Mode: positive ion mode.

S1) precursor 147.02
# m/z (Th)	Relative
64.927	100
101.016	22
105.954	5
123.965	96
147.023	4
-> Likely inorganic or metal-containing ion. (p = 0.80). RT 696 s.

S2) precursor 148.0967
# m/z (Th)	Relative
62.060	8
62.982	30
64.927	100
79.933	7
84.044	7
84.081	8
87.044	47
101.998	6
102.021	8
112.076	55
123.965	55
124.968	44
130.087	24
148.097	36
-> Low-mass fragments fit 87.044 C4H7O2+, 84.081 C5H10N+, 62.060 C2H8NO+. No confident formula. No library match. RT 697 s.

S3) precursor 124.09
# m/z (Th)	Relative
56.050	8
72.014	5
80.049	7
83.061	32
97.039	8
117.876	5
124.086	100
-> No confident formula. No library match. RT 697 s.

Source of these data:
Species: Homo sapiens
Acquired on: Q Exactive
Clinical group: resistant hypertension patients
Method: pHILIC, Q Exactive, positive mode MS/MS
Material: urine
Extract: chloroform/methanol/water (1:3:1)
Smoking: Smoker
Dataset: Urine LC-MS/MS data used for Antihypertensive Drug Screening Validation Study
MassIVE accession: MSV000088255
